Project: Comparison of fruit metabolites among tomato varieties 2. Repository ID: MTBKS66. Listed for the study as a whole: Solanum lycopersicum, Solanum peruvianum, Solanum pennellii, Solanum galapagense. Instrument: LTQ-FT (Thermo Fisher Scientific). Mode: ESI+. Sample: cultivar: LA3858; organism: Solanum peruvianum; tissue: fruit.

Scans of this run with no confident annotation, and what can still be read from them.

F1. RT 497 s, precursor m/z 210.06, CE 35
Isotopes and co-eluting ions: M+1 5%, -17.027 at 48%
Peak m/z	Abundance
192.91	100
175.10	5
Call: Tentative composition C6H12NO7+. This ion alone may not settle the call.

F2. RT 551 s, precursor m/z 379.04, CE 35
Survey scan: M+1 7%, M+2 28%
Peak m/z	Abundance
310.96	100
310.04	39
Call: Likely inorganic or metal-containing ion. This scan alone may not settle the call.

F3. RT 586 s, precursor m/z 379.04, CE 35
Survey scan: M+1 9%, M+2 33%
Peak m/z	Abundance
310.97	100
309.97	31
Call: Likely inorganic or metal-containing ion. This scan alone may not settle the call.

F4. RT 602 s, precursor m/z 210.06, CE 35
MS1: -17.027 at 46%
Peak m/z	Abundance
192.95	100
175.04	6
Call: Tentative composition C6H12NO7+. This ion alone may not settle the call.

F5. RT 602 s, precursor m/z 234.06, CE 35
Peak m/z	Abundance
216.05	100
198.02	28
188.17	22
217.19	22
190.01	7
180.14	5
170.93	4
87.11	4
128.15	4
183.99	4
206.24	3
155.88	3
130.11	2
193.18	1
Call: Tentative composition C8H12NO7+. This ion alone may not settle the call.

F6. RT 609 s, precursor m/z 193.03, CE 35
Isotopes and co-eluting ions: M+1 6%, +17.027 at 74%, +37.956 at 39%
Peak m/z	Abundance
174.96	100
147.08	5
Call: Ion formula C6H9O7+; adduct and structure open. This scan alone may not settle the call.

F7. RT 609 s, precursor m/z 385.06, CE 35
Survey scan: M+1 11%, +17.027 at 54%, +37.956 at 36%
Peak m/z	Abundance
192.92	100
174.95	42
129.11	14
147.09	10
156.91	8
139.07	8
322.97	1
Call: Likely inorganic or metal-containing ion.

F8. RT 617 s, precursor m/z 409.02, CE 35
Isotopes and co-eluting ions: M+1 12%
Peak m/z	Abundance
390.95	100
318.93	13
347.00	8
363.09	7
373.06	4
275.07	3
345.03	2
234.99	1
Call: Likely inorganic or metal-containing ion. This scan alone may not settle the call.

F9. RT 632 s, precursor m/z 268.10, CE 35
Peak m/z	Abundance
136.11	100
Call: Ion formula C10H14N5O4+; adduct and structure open. This scan alone may not settle the call.

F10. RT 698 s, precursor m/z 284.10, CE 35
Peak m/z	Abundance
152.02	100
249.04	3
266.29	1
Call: Tentative composition C10H14N5O5+. This scan alone may not settle the call.
Structure candidates for C10H13N5O5 [M+H]+, most likely first: 21% Guanosine, Nc1nc2c(ncn2C2OC(CO)C(O)C2O)c(=O)[nH]1; 3% Crotonoside, Nc1nc(O)nc2c1ncn2C1OC(CO)C(O)C1O; 76% none of these

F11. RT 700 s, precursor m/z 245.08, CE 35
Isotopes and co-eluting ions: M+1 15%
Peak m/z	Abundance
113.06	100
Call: Ion formula C9H13N2O6+; adduct and structure open. This scan alone may not settle the call.

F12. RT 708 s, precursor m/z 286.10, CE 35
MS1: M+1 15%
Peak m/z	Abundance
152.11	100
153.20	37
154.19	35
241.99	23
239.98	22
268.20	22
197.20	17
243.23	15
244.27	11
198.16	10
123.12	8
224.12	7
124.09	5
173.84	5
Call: Tentative composition C11H16N3O6+. This ion alone may not settle the call.

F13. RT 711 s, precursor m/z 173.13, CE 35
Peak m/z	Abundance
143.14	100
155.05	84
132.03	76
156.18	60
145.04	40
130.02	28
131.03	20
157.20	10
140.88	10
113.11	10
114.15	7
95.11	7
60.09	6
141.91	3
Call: Tentative composition C8H17N2O2+. This ion alone may not settle the call.

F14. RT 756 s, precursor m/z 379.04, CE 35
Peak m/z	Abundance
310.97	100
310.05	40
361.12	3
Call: Likely inorganic or metal-containing ion. This scan alone may not settle the call.

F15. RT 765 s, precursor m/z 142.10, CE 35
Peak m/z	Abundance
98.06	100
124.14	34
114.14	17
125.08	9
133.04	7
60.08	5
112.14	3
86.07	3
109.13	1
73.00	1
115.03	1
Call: Ion formula C6H12N3O+; adduct and structure open. This scan alone may not settle the call.

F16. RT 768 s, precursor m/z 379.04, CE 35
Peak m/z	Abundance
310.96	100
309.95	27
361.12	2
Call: Likely inorganic or metal-containing ion. This scan alone may not settle the call.

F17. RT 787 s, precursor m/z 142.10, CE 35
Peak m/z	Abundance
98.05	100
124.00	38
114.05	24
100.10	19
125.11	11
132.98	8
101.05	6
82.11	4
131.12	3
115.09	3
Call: Tentative composition C6H12N3O+. This scan alone may not settle the call.

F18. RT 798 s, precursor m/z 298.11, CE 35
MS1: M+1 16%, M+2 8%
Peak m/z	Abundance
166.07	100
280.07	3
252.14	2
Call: Tentative composition C11H16N5O5+.

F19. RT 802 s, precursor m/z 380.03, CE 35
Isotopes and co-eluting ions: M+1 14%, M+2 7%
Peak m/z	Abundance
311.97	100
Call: Likely inorganic or metal-containing ion. This scan alone may not settle the call.

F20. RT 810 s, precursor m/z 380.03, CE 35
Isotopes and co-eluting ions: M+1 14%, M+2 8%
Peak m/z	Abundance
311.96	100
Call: Likely inorganic or metal-containing ion. This scan alone may not settle the call.

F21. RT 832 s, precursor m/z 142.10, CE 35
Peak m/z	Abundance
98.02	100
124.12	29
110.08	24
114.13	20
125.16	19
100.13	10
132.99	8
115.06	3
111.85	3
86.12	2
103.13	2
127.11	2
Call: Ion formula C6H12N3O+; adduct and structure open. This scan alone may not settle the call.

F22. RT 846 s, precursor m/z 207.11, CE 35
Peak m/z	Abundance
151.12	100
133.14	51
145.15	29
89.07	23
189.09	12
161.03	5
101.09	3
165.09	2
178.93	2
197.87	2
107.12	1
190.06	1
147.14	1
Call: Ion formula C11H15N2O2+; adduct and structure open. This ion alone may not settle the call.

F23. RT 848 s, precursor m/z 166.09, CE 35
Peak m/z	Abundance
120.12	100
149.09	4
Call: Tentative composition C9H12NO2+.

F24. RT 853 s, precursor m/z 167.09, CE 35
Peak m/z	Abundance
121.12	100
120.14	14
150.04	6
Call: Tentative composition C9H12NO2+. What was isolated is the M+1 isotope of that ion.

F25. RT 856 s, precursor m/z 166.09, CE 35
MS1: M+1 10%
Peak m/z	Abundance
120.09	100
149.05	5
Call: Ion formula C9H12NO2+; adduct and structure open. This scan alone may not settle the call.

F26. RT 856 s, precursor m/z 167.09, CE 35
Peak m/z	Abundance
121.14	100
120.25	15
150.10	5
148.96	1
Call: Tentative composition C9H12NO2+. What was isolated is the M+1 isotope of that ion.

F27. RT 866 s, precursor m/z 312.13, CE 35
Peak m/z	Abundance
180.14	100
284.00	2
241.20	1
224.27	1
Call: Tentative composition C12H18N5O5+. This scan alone may not settle the call.
Structure candidates for C12H17N5O5 [M+H]+, most likely first: 26% N2,N2-Dimethylguanosine, CN(C)c1nc2c(ncn2C2OC(CO)C(O)C2O)c(=O)[nH]1; 4% OCCNc1ncnc2c1ncn2C1OC(CO)C(O)C1O; 3% CCNc1nc2c(ncn2C2OC(CO)C(O)C2O)c(=O)[nH]1; 67% none of these

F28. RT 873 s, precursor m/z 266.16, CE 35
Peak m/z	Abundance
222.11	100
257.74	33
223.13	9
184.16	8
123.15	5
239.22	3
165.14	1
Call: Likely multiply charged ion. This ion alone may not settle the call.

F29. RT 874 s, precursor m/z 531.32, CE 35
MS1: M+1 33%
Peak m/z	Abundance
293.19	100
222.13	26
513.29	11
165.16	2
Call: [M+H]+ of C28H42N4O6; a weak lead is Kukoamine A, O=C(CCc1ccc(O)c(O)c1)NCCCNCCCCNCCCNC(=O)CCc1ccc(O)c(O)c1 or something close to it.
Structure candidates for C28H42N4O6 [M+H]+, most likely first: 32% Kukoamine A, O=C(CCc1ccc(O)c(O)c1)NCCCNCCCCNCCCNC(=O)CCc1ccc(O)c(O)c1; 4% Kukoamine B, NCCCN(CCCCNCCCNC(=O)CCc1ccc(O)c(O)c1)C(=O)CCc1ccc(O)c(O)c1; 3% 1,14-Sperminedihomovanillamide, COc1cc(CC(=O)NCCCNCCCCNCCCNC(=O)Cc2ccc(O)c(OC)c2)ccc1O; 61% none of these
